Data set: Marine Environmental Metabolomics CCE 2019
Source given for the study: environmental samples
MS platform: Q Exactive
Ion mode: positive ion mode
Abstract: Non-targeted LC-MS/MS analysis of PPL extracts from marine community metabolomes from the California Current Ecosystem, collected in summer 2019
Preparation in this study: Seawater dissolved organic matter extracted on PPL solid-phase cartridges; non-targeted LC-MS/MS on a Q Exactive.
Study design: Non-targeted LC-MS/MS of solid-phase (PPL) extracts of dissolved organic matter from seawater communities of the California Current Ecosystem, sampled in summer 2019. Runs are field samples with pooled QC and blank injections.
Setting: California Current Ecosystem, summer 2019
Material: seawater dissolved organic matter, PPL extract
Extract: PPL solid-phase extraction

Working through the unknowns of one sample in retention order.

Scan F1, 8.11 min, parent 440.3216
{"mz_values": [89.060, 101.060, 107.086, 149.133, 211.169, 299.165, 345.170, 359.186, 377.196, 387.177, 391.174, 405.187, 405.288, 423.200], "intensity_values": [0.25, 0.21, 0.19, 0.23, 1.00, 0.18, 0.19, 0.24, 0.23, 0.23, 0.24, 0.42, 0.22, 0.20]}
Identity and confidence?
Tentative composition C21H46NO8+. This spectrum alone may not be enough to confirm it. Confidence 0.61.
Peak formulas, by exact mass: 89.060: C4H9O2+; 101.060: C5H9O2+; 107.086: C8H11+; 149.133: C11H17+; 211.169: C13H23O2+

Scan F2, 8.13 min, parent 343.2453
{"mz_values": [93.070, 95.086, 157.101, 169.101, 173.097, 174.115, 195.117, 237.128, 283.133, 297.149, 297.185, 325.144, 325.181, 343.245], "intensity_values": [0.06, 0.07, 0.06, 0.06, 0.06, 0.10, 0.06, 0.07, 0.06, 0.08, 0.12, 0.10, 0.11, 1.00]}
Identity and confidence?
Ion formula C17H36NaO5+; adduct and structure open. Another ion of the same compound would help confirm this.

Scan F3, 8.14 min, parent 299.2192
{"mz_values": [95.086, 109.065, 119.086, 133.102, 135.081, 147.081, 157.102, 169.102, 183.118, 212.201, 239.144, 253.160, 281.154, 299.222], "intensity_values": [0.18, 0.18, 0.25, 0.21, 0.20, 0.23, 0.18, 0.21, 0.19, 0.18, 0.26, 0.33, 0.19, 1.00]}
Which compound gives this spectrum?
Ion formula C15H32NaO4+; adduct and structure open. Another ion of the same compound would help confirm this.

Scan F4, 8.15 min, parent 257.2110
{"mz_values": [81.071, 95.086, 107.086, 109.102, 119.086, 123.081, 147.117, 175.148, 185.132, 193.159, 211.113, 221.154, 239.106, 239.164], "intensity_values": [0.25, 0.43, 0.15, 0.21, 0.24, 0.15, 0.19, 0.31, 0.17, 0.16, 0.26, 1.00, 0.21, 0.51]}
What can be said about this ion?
Tentative composition C15H29O3+. Some main peaks are unassigned, so the spectrum may be mixed.

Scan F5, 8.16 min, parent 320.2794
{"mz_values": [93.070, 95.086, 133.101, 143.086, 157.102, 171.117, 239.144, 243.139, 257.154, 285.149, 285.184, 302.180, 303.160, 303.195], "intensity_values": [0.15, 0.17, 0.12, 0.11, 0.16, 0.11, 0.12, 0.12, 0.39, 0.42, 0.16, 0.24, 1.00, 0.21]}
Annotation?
Ion formula C17H38NO4+; adduct and structure open. Another ion of the same compound would help confirm this. Some main peaks are unassigned, so the spectrum may be mixed.

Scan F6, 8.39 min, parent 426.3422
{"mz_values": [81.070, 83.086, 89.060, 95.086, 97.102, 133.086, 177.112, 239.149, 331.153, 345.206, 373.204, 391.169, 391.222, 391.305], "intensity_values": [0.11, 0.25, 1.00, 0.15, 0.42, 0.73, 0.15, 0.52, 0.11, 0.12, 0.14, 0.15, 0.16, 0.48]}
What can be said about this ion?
Ion C21H48NO7+, likely [M+NH4]+ of C21H44O7; structure open. Confidence 0.92.
Peak formulas, by exact mass: 81.070: C6H9+; 83.086: C6H11+; 89.060: C4H9O2+; 95.086: C7H11+; 97.102: C7H13+; 133.086: C6H13O3+; 177.112: C8H17O4+; 239.149: C10H23O6+ (C11H25NO lost)
Ranked candidates for C21H44O7 [M+NH4]+: 0.14 CCCCCCCCCC(O)COCCOCCOCCOCCOCCO; 0.09 OCCCCCCCCCCCOCCOCCOCCOCCOCCO (in silico); 0.77 something else

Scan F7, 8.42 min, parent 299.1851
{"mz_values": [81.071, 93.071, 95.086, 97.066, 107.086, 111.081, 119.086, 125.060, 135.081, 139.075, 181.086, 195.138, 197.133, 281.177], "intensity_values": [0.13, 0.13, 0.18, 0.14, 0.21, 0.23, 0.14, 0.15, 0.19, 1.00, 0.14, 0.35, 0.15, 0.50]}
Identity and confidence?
Ion C16H27O5+, likely [M+H]+ of C16H26O5; structure open. Confidence 0.77.
Peak formulas, by exact mass: 81.071: C6H9+; 93.071: C7H9+; 95.086: C7H11+; 97.066: C6H9O+; 107.086: C8H11+ (C8H16O5 lost); 111.081: C7H11O+ (C9H16O4 lost); 119.086: C9H11+ (C7H16O5 lost); 125.060: C7H9O2+ (C9H18O3 lost); 135.081: C9H11O+ (C7H16O4 lost); 139.075: C8H11O2+ (C8H16O3 lost); 181.086: C10H13O3+ (C6H14O2 lost); 195.138: C12H19O2+ (C4H8O3 lost); 197.133: C15H17+ (CH10O5 lost)

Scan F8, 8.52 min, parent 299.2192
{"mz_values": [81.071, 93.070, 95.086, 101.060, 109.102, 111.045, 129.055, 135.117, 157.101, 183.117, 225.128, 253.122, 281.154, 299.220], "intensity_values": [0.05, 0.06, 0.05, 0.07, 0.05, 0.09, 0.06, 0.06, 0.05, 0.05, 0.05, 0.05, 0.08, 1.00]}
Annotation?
Ion formula C15H32NaO4+; adduct and structure open. Another ion of the same compound would help confirm this.

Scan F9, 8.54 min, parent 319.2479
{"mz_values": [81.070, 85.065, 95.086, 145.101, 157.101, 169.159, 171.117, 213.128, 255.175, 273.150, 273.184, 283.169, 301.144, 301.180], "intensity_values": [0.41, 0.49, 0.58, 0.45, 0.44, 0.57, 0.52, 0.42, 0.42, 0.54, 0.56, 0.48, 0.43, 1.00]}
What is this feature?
Tentative composition C17H35O5+. Another ion of the same compound would help confirm this.

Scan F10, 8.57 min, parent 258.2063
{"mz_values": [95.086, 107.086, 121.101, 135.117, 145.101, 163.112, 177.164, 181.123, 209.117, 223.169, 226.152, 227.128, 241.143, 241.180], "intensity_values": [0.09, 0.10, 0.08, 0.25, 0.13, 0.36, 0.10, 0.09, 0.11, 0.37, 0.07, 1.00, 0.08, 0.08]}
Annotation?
Ion C14H28NO3+, likely [M+NH4]+ of C14H24O3; structure open. Some main peaks are unassigned, so the spectrum may be mixed.

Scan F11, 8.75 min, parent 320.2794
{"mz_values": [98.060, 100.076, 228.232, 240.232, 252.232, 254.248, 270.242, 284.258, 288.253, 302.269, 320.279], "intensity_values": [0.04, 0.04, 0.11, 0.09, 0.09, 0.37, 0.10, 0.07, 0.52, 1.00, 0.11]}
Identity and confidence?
Ion C17H38NO4+, likely [M+H]+ of C17H37NO4; structure open.

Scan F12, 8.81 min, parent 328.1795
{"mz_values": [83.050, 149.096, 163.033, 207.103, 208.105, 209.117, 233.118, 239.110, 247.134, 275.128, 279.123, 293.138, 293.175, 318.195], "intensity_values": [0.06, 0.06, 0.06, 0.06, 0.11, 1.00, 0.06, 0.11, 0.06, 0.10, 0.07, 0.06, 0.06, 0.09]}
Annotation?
By mass alone: 149.096 C10H13O+, 83.050 C5H7O+.

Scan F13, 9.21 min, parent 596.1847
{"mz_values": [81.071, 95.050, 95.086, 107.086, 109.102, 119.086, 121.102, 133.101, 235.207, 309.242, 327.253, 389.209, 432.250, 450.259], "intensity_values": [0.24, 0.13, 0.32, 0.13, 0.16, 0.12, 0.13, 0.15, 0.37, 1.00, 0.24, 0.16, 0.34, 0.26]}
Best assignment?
By mass alone: 133.101 C10H13+, 121.102 C9H13+, 119.086 C9H11+, 109.102 C8H13+, 107.086 C8H11+, 95.086 C7H11+, 95.050 C6H7O+, 81.071 C6H9+.

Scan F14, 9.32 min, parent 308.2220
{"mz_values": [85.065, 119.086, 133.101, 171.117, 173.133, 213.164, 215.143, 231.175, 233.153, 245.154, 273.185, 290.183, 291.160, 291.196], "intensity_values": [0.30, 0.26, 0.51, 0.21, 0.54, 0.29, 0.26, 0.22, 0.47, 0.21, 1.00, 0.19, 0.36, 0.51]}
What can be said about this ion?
Ion C18H30NO3+, likely [M+NH4]+ of C18H26O3; structure open. Confidence 0.97.
Peak formulas, by exact mass: 85.065: C5H9O+; 119.086: C9H11+ (C9H19NO3 lost); 133.101: C10H13+ (C8H17NO3 lost); 173.133: C13H17+ (C5H13NO3 lost); 213.164: C16H21+ (C2H9NO3 lost); 215.143: C15H19O+ (C3H11NO2 lost); 231.175: C16H23O+ (C2H7NO2 lost); 245.154: C16H21O2+ (C2H9NO lost); 291.196: C18H27O3+ (NH3 lost)

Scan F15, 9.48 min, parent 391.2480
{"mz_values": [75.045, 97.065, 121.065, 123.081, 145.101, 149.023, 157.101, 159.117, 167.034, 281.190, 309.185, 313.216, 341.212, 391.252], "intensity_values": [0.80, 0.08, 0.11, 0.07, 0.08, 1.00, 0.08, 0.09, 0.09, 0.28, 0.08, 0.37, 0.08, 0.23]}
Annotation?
Ion C23H35O5+, likely [M+H]+ of C23H34O5; structure open. Confidence 0.72.
Peak formulas, by exact mass: 75.045: C3H7O2+; 97.065: C6H9O+; 121.065: C8H9O+; 123.081: C8H11O+; 145.101: C11H13+; 149.023: C8H5O3+; 157.101: C12H13+; 159.117: C12H15+; 167.034: C8H7O4+; 341.212: C22H29O3+ (CH6O2 lost); 391.252: C23H35O5+ (precursor)
Ranked candidates for C23H34O5 [M+H]+: 0.19 COC(OC)C(=O)C1CCC2C3CCC4=CC(=O)CCC4(C)C3C(O)CC12C; 0.16 COC(OC)C12CCC(=O)C=C1CCC1C3CCC(OC(C)=O)C3(C)CCC12; 0.13 COC1=CC2=CCC3C(CCC4(C)C3CCC4(O)C(OC)C(=O)O)C2(C)CC1; 0.03 COCC(=O)C1(OC)CCC2C3CCC4=CC(=O)CCC4(C)C3C(O)CC21C; 0.49 something else
